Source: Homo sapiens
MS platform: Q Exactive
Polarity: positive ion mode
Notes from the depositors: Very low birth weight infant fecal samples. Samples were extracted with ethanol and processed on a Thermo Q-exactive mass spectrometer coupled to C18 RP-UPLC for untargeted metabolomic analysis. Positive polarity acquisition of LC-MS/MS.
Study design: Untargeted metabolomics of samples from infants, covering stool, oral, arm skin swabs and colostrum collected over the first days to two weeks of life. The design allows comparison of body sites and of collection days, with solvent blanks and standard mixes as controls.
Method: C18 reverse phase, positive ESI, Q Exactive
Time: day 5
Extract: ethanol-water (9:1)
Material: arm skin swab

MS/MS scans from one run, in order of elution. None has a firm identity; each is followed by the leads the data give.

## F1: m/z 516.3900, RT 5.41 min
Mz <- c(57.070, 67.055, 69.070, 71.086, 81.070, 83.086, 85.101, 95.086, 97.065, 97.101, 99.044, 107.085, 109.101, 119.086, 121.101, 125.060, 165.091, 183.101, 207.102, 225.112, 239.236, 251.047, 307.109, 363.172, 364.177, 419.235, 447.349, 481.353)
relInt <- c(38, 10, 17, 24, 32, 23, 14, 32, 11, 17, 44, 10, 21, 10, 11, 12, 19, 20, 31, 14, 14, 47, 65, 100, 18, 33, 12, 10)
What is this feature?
Likely formula C28H50O7 ([M+NH4]+, ion C28H54NO7+).
Peak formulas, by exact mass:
- 481.353 C28H49O6+ (loss of H2O + NH3)
- 239.236 C16H31O+
- 225.112 C12H17O4+
- 207.102 C12H15O3+
- 183.101 C10H15O3+
- 165.091 C10H13O2+
- 125.060 C7H9O2+
- 121.101 C9H13+
- 119.086 C9H11+
- 109.101 C8H13+
- 107.085 C8H11+
- 99.044 C5H7O2+
- 97.101 C7H13+
- 97.065 C6H9O+
- 95.086 C7H11+
- 85.101 C6H13+
- 83.086 C6H11+
- 81.070 C6H9+
- 71.086 C5H11+
- 69.070 C5H9+
- 67.055 C5H7+
- 57.070 C4H9+

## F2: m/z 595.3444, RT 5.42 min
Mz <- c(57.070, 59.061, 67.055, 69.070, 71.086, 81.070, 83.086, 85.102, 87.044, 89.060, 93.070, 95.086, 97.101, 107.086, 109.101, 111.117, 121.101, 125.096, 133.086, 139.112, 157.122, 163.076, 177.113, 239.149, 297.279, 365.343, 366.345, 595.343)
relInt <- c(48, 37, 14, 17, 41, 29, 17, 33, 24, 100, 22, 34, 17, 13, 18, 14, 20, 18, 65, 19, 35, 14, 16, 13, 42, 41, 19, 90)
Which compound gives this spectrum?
Small ions: 121.101 C9H13+, 111.117 C8H15+, 109.101 C8H13+, 107.086 C8H11+, 97.101 C7H13+, 95.086 C7H11+, 93.070 C7H9+, 89.060 C4H9O2+, 87.044 C4H7O2+, 85.102 C6H13+, 83.086 C6H11+, 81.070 C6H9+, 71.086 C5H11+, 69.070 C5H9+, 67.055 C5H7+, 59.061 C2H7N2+, 57.070 C4H9+. Ranked ion formulas (unconfirmed): C32H51O10+ (91% of fragment height).

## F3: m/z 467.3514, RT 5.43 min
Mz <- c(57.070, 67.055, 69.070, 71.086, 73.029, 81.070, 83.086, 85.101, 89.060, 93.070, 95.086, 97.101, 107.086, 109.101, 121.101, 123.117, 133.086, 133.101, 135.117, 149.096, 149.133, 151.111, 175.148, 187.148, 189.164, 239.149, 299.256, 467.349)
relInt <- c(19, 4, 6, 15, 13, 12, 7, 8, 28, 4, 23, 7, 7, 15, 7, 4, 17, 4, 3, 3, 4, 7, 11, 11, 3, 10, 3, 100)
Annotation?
Tentative composition C29H48NaO3+. Another ion of the same compound would help confirm this.
Peak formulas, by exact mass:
- 467.349 C29H48NaO3+ (precursor)
- 299.256 C18H35O3+
- 189.164 C14H21+
- 187.148 C14H19+
- 175.148 C13H19+
- 151.111 C10H15O+
- 149.133 C11H17+
- 149.096 C10H13O+
- 135.117 C10H15+
- 133.101 C10H13+
- 123.117 C9H15+
- 121.101 C9H13+
- 109.101 C8H13+
- 107.086 C8H11+
- 97.101 C7H13+
- 95.086 C7H11+
- 93.070 C7H9+
- 85.101 C6H13+
- 83.086 C6H11+
- 81.070 C6H9+
- 73.029 C3H5O2+
- 71.086 C5H11+
- 69.070 C5H9+
- 67.055 C5H7+
- 57.070 C4H9+

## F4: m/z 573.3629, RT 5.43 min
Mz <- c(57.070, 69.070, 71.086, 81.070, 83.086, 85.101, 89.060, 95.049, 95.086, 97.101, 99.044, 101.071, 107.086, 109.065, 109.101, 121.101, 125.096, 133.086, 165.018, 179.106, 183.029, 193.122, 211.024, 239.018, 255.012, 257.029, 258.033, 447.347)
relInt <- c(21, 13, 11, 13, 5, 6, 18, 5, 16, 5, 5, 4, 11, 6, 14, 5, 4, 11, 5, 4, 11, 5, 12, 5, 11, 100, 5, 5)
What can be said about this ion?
Small ions: 121.101 C9H13+, 109.101 C8H13+, 107.086 C8H11+, 97.101 C7H13+, 95.086 C7H11+, 89.060 C4H9O2+, 85.101 C6H13+, 81.070 C6H9+, 71.086 C5H11+, 69.070 C5H9+, 57.070 C4H9+.

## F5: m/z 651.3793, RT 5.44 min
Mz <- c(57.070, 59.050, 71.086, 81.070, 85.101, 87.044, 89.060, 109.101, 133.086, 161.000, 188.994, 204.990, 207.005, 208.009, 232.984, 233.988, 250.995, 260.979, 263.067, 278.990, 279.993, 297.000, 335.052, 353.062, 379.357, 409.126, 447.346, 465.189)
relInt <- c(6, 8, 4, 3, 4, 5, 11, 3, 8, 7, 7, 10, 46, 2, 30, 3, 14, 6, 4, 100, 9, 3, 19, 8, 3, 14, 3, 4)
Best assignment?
Small ions: 89.060 C4H9O2+, 87.044 C4H7O2+, 59.050 C3H7O+, 57.070 C4H9+.

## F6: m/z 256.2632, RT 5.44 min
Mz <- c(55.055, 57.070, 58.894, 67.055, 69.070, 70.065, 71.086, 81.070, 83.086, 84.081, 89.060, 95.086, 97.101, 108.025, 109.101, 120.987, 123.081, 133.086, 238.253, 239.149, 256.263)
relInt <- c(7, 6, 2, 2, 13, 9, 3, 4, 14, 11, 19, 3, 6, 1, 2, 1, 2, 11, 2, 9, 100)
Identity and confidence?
Likely formula C16H33NO ([M+H]+, ion C16H34NO+).
Peak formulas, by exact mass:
- 256.263 C16H34NO+ (precursor)
- 238.253 C16H32N+ (loss of H2O)
- 109.101 C8H13+
- 97.101 C7H13+
- 95.086 C7H11+
- 84.081 C5H10N+
- 83.086 C6H11+
- 81.070 C6H9+
- 71.086 C5H11+
- 70.065 C4H8N+
- 69.070 C5H9+
- 67.055 C5H7+
- 57.070 C4H9+
- 55.055 C4H7+

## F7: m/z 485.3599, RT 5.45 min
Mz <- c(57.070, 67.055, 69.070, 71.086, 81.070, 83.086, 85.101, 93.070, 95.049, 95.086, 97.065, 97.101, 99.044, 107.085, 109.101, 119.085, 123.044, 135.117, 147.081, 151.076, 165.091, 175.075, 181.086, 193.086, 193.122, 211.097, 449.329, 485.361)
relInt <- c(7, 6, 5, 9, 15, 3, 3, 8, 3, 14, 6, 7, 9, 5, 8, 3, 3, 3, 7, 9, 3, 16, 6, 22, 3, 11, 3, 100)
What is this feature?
Tentative composition C31H49O4+. A better scan would help confirm this.
Peak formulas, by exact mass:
- 485.361 C31H49O4+ (precursor)
- 211.097 C11H15O4+
- 193.122 C12H17O2+
- 193.086 C11H13O3+
- 181.086 C10H13O3+
- 175.075 C11H11O2+
- 165.091 C10H13O2+
- 151.076 C9H11O2+
- 147.081 C10H11O+
- 135.117 C10H15+
- 123.044 C7H7O2+
- 119.085 C9H11+
- 109.101 C8H13+
- 107.085 C8H11+
- 99.044 C5H7O2+
- 97.101 C7H13+
- 97.065 C6H9O+
- 95.086 C7H11+
- 95.049 C6H7O+
- 93.070 C7H9+
- 85.101 C6H13+
- 83.086 C6H11+
- 81.070 C6H9+
- 71.086 C5H11+
- 69.070 C5H9+
- 67.055 C5H7+
- 57.070 C4H9+

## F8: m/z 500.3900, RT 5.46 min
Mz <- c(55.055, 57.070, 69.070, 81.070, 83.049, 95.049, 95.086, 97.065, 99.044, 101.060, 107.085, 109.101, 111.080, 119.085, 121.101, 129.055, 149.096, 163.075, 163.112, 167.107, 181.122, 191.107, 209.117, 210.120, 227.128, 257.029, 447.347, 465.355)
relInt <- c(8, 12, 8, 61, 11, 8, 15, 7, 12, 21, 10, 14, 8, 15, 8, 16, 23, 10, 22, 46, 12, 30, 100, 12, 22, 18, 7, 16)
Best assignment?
Neutral losses: H2O + NH3 to 465.355. Small ions: 121.101 C9H13+, 119.085 C9H11+, 109.101 C8H13+, 107.085 C8H11+, 95.086 C7H11+, 81.070 C6H9+, 69.070 C5H9+, 57.070 C4H9+, 55.055 C4H7+.

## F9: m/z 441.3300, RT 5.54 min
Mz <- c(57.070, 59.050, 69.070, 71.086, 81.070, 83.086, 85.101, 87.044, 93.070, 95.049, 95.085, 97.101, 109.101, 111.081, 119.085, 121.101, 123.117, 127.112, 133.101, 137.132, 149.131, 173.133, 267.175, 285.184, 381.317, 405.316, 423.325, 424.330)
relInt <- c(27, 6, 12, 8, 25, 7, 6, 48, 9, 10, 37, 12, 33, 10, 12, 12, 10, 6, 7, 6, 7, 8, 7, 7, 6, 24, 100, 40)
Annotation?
Small ions: 173.133 C13H17+, 137.132 C10H17+, 133.101 C10H13+, 127.112 C8H15O+, 123.117 C9H15+, 121.101 C9H13+, 119.085 C9H11+, 109.101 C8H13+, 97.101 C7H13+, 95.085 C7H11+, 93.070 C7H9+, 87.044 C4H7O2+, 85.101 C6H13+, 83.086 C6H11+, 81.070 C6H9+, 71.086 C5H11+, 69.070 C5H9+, 59.050 C3H7O+, 57.070 C4H9+.

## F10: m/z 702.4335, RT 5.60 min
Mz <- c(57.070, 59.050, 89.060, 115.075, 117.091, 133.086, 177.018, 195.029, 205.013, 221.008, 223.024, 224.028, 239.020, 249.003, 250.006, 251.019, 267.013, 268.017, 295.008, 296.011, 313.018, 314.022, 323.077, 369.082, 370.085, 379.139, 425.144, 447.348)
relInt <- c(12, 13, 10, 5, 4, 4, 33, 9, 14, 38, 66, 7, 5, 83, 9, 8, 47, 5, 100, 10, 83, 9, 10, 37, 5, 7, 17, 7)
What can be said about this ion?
Small ions: 89.060 C4H9O2+, 59.050 C3H7O+, 57.070 C4H9+. Ranked ion formulas (unconfirmed): C36H65NO10P+ (100% of fragment height).

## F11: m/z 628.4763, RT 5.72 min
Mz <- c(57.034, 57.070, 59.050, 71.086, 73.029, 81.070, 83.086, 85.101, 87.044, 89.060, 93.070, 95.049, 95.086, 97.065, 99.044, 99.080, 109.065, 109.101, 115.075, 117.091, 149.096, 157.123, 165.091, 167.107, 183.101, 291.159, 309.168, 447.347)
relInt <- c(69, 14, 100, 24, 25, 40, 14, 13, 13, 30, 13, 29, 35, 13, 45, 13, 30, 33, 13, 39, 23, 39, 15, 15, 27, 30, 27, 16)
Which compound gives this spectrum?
Tentative composition C35H66NO8+.
Peak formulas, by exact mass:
- 309.168 C17H25O5+
- 291.159 C17H23O4+
- 183.101 C10H15O3+
- 167.107 C10H15O2+
- 165.091 C10H13O2+
- 157.123 C9H17O2+
- 149.096 C10H13O+
- 117.091 C6H13O2+
- 115.075 C6H11O2+
- 109.101 C8H13+
- 109.065 C7H9O+
- 99.080 C6H11O+
- 99.044 C5H7O2+
- 97.065 C6H9O+
- 95.086 C7H11+
- 95.049 C6H7O+
- 93.070 C7H9+
- 87.044 C4H7O2+
- 85.101 C6H13+
- 83.086 C6H11+
- 81.070 C6H9+
- 73.029 C3H5O2+
- 71.086 C5H11+
- 59.050 C3H7O+
- 57.070 C4H9+
- 57.034 C3H5O+

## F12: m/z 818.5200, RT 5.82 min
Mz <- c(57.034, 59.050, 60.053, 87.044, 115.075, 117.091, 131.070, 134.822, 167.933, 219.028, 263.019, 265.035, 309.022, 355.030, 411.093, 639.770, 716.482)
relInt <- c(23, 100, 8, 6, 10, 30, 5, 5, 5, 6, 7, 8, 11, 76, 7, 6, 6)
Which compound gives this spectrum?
Small ions: 87.044 C4H7O2+, 59.050 C3H7O+, 57.034 C3H5O+.

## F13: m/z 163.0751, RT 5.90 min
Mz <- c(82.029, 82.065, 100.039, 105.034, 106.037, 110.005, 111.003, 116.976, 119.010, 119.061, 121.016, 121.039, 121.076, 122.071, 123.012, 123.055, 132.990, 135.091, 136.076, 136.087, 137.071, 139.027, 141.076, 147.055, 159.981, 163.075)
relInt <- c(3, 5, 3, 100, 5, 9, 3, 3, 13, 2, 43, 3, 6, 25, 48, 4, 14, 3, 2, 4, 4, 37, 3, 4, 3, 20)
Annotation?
The ion is C10H11O2+.

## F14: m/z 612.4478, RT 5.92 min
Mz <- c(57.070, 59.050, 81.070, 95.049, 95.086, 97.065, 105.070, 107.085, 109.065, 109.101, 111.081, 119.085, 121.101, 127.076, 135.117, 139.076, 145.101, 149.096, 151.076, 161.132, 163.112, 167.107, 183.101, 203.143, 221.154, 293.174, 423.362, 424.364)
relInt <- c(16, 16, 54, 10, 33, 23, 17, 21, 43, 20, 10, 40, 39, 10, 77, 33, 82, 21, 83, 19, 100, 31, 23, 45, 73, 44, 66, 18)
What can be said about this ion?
Ranked ion formulas (unconfirmed): C34H62NO8+ (94% of fragment height). If C34H62NO8+: fragments: 293.174 C17H25O4+, 221.154 C14H21O2+, 203.143 C14H19O+, 183.101 C10H15O3+, 167.107 C10H15O2+, 163.112 C11H15O+, 161.132 C12H17+, 151.076 C9H11O2+, 149.096 C10H13O+, 145.101 C11H13+, 139.076 C8H11O2+, 135.117 C10H15+, 127.076 C7H11O2+, 121.101 C9H13+, 119.085 C9H11+, 111.081 C7H11O+, 109.101 C8H13+, 109.065 C7H9O+, 107.085 C8H11+, 105.070 C8H9+, 97.065 C6H9O+, 95.086 C7H11+, 95.049 C6H7O+, 81.070 C6H9+, 59.050 C3H7O+, 57.070 C4H9+.

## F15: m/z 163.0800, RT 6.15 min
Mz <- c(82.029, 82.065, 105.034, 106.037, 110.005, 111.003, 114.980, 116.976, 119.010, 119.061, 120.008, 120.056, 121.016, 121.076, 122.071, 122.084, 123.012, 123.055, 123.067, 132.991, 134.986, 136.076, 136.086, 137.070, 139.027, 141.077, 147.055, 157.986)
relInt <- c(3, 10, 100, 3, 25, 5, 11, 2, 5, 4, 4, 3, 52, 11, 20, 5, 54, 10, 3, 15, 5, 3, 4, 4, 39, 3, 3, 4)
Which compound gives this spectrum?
No confident match or formula.

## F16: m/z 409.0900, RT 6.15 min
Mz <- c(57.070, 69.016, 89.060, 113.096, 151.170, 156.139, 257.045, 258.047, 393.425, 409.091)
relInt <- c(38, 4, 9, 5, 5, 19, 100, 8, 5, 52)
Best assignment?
Small ions: 89.060 C4H9O2+, 57.070 C4H9+.

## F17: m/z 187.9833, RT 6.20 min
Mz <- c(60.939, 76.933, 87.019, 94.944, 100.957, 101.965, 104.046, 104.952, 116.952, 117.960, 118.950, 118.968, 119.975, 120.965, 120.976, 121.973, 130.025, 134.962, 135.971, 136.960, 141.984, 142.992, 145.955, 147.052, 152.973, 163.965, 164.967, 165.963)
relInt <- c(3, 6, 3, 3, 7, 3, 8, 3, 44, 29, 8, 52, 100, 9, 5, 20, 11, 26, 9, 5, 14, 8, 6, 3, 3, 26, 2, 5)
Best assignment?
Reads as inorganic or metal-containing ion.

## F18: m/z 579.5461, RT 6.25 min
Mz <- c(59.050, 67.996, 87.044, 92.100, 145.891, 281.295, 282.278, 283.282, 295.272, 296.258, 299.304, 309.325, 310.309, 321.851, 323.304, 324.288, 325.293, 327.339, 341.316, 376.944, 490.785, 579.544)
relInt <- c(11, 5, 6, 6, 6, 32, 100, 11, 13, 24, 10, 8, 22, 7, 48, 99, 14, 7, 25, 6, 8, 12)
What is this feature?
Likely formula C36H70N2O3 ([M+H]+, ion C36H71N2O3+).
Candidates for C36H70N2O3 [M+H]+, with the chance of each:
- 0.13 CCCCCCCCCCCCCCCC(=O)NCCN(C(C)=O)C(=O)CCCCCCCCCCCCCCC (in silico)
- 0.03 CCCCCCCCCCCCCCCC(=O)N(CCNC(C)=O)C(=O)CCCCCCCCCCCCCCC (in silico)
- 0.84 none of these
Peak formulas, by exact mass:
- 579.544 C36H71N2O3+ (precursor)
- 341.316 C20H41N2O2+
- 327.339 C20H43N2O+
- 324.288 C20H38NO2+
- 323.304 C20H39N2O+
- 310.309 C20H40NO+
- 309.325 C20H41N2+
- 299.304 C18H39N2O+
- 296.258 C18H34NO2+
- 295.272 C18H35N2O+
- 282.278 C18H36NO+
- 281.295 C18H37N2+
- 87.044 C4H7O2+
- 59.050 C3H7O+

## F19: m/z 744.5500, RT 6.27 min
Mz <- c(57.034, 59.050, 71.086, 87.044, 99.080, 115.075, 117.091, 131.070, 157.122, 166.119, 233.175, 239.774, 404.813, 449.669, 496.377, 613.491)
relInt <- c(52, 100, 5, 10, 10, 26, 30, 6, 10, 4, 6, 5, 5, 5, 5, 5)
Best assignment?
Tentative composition C37H78NO13+.
Peak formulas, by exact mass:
- 233.175 C12H25O4+
- 157.122 C9H17O2+
- 131.070 C6H11O3+
- 117.091 C6H13O2+
- 115.075 C6H11O2+
- 99.080 C6H11O+
- 87.044 C4H7O2+
- 71.086 C5H11+
- 59.050 C3H7O+
- 57.034 C3H5O+
